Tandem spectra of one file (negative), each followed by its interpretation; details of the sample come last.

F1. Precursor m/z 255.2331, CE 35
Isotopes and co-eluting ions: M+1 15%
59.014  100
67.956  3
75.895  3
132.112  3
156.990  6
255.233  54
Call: Ion C16H31O2-, likely [M-H]- of C16H32O2; structure open. Estimated probability 0.73. Observed at 16.6 min.
Fragment ions: 59.014 C2H3O2- | 255.233 C16H31O2- precursor
Possible structures for C16H32O2 [M-H]- (probability): Tetradecyl acetate, CCCCCCCCCCCCCCOC(C)=O, p=0.25 | tetradecan-2-yl acetate, CCCCCCCCCCCCC(C)OC(C)=O, p=0.04 | other, p=0.71

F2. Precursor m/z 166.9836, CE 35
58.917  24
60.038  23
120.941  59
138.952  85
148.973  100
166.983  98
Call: Likely inorganic or metal-containing ion. Estimated probability 0.65. Observed at 16.7 min.

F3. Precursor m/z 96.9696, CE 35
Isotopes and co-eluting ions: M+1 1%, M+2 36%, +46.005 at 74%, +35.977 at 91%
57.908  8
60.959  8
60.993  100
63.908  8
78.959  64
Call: Composition CH2ClO3-; not identified further. A better scan would help confirm this. Estimated probability 0.93. Observed at 16.6 min.
Fragment ions: 60.993 CHO3- loss of HCl | 78.959 CClO2- loss of H2O

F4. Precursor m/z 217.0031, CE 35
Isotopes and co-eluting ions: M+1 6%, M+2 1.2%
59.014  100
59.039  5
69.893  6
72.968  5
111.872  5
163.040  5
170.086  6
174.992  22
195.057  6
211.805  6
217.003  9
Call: Mass differences fit C2H2O to 174.992. Tentative formulas, best first: C4H11O6P2- (44% of fragment height). Observed at 16.7 min.

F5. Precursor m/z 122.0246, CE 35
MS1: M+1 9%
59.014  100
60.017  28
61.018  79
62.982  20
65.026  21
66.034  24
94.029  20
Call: Ion C6H4NO2-, likely [M-H]- of C6H5NO2; structure open. Observed at 16.6 min.

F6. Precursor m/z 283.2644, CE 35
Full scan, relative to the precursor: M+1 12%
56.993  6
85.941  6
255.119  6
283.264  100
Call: Tentative composition C18H35O2-. Observed at 16.6 min.

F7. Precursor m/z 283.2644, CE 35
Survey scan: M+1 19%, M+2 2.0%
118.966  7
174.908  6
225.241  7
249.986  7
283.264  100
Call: Tentative composition C18H35O2-. Observed at 16.6 min.

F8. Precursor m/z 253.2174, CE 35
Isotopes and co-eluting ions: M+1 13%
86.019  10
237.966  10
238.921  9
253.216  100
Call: Tentative composition C16H29O2-. Observed at 16.6 min.

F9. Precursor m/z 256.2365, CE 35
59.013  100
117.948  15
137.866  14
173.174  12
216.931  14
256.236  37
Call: Composition C16H31O2-; not identified further. The selected precursor is its M+1 isotope peak. Estimated probability 0.97. Observed at 16.7 min.

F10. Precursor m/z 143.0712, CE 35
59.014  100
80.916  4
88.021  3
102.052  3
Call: Ion C7H11O3-, likely [M-H]- of C7H12O3; structure open. Estimated probability 0.74. The spectrum may be mixed. Observed at 16.6 min.
Fragment ions: 59.014 C2H3O2- loss of C5H8O

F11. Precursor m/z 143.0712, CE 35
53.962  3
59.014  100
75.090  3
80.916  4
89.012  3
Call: Ion C7H11O3-, likely [M-H]- of C7H12O3; structure open. Estimated probability 0.82. The spectrum may be mixed. Observed at 16.7 min.
Fragment ions: 59.014 C2H3O2- loss of C5H8O

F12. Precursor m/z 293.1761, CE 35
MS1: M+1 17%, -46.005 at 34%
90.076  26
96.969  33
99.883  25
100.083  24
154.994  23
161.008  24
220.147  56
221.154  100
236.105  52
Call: Composition C17H25O4-; not identified further. A better scan would help confirm this. Estimated probability 0.98. Observed at 16.7 min.
Fragment ions: 220.147 C14H20O2-• | 221.154 C14H21O2- loss of C3H4O2 | 236.105 C13H16O4-•

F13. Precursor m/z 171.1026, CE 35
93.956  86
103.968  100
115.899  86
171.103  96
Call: Composition C9H15O3-; not identified further. Much of the strong signal is not assigned to this ion. Observed at 16.7 min.

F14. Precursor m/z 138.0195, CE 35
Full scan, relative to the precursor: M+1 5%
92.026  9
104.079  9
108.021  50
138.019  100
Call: Composition C6H4NO3-; not identified further. Observed at 16.6 min.

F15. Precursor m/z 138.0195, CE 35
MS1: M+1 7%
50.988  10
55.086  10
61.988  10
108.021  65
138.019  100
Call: Composition C6H4NO3-; not identified further. Observed at 16.7 min.

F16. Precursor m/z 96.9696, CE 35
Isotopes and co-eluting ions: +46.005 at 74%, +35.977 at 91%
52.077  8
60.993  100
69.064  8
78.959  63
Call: Tentative composition CH2ClO3-. A better scan would help confirm this. Estimated probability 0.89. Observed at 16.7 min.
Fragment ions: 60.993 CHO3- loss of HCl | 78.959 CClO2- loss of H2O

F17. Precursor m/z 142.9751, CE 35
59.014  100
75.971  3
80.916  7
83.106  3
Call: Tentative composition C2H4ClO5-. Another ion of the same compound would help confirm this. Estimated probability 0.77. The spectrum may be mixed. Observed at 16.6 min.

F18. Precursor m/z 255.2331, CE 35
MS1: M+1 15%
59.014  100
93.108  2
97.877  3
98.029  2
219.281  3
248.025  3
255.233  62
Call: Ion C16H31O2-, likely [M-H]- of C16H32O2; structure open. Estimated probability 0.71. Observed at 16.7 min.
Fragment ions: 59.014 C2H3O2- | 255.233 C16H31O2- precursor
Possible structures for C16H32O2 [M-H]- (probability): Tetradecyl acetate, CCCCCCCCCCCCCCOC(C)=O, p=0.14 | tetradecan-2-yl acetate, CCCCCCCCCCCCC(C)OC(C)=O, p=0.04 | tetradecan-5-yl acetate, CCCCCCCCCC(CCCC)OC(C)=O, p=0.03 | tetradecan-6-yl acetate, CCCCCCCCC(CCCCC)OC(C)=O, p=0.03 | other, p=0.76

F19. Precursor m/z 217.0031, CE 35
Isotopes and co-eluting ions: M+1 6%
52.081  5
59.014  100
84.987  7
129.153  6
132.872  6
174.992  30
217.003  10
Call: Mass differences fit C2H2O to 174.992. Tentative formulas, best first: C4H11O6P2- (61% of fragment height). Observed at 16.6 min.

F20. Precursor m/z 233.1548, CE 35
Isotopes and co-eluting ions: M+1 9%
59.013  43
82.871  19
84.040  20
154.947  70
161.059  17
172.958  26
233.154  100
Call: Tentative composition C15H21O2-. Observed at 16.6 min.

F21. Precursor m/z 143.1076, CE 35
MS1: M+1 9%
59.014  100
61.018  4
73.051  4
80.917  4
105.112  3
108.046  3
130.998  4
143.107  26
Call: Ion C8H15O2-, likely [M-H]- of C8H16O2; structure open. A better scan would help confirm this. Estimated probability 0.75. Observed at 16.6 min.
Fragment ions: 59.014 C2H3O2- loss of C6H12 | 143.107 C8H15O2- precursor
Possible structures for C8H16O2 [M-H]- (probability): Hexyl acetate, CCCCCCOC(C)=O, p=0.22 | other, p=0.78

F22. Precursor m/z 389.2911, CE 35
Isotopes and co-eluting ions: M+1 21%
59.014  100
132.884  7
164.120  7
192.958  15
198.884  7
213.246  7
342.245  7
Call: Tentative composition C21H41O6-. Estimated probability 0.65. Observed at 16.7 min.
Fragment ions: 59.014 C2H3O2-

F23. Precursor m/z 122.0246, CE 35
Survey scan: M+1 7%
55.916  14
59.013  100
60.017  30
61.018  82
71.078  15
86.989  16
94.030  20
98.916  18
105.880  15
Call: Ion C6H4NO2-, likely [M-H]- of C6H5NO2; structure open. Observed at 16.7 min.

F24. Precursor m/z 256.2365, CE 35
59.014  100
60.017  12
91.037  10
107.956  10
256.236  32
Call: Composition C16H31O2-; not identified further. The selected precursor is its M+1 isotope peak. Estimated probability 0.98. Observed at 16.6 min.

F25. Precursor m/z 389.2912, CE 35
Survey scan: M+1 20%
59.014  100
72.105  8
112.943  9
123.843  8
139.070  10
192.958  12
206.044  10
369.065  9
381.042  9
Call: Tentative composition C21H41O6-. Estimated probability 0.71. Observed at 16.6 min.
Fragment ions: 59.014 C2H3O2-

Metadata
Organism or sample type: Vibrio cholerae
MS platform: Thermo Fusion Orbitrap
This injection: method: hilic neg; strain: N16961 background; material: bacterial cells; factor: mutanat; sample source: Bacterial origin
Dataset: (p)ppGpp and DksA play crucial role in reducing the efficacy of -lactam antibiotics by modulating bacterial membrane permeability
